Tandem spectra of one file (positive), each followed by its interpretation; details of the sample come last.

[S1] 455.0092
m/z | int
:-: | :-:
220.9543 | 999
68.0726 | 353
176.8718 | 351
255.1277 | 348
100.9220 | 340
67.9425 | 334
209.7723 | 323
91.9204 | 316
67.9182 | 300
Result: Likely inorganic or metal-containing ion. (p = 0.65). RT = 4.6 min

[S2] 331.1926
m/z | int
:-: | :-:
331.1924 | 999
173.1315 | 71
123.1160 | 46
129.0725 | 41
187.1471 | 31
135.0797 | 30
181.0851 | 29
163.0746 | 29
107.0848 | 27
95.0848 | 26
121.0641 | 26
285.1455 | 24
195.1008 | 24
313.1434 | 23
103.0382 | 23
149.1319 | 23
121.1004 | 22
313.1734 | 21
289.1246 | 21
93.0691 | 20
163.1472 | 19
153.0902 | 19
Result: Ranked ion formulas (unconfirmed): C17H31O4S+, score 0.89. The first would be C17H30O4S as [M+H]+. If C17H31O4S+: fragment formulas: 195.1008 C11H15O3+, 187.1471 C14H19+, 181.0851 C10H13O3+, 173.1315 C13H17+, 163.1472 C12H19+, 163.0746 C10H11O2+, 153.0902 C9H13O2+, 149.1319 C11H17+, 135.0797 C9H11O+, 129.0725 C7H13S+, 123.1160 C9H15+, 121.1004 C9H13+, 121.0641 C8H9O+, 107.0848 C8H11+, 103.0382 C4H7O3+, 95.0848 C7H11+, 93.0691 C7H9+. RT = 4.6 min

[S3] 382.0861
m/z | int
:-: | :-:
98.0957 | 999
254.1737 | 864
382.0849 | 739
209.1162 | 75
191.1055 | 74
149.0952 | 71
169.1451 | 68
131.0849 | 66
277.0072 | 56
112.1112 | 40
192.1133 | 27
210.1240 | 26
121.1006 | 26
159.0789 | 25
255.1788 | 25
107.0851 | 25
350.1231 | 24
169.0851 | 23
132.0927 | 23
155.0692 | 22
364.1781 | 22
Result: Low-mass fragments fit 149.0952 C10H13O+, 131.0849 C10H11+, 98.0957 C6H12N+. RT = 4.6 min

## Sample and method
Source given for the study: environmental samples
Acquired on: LTQ Orbitrap Elite
Material: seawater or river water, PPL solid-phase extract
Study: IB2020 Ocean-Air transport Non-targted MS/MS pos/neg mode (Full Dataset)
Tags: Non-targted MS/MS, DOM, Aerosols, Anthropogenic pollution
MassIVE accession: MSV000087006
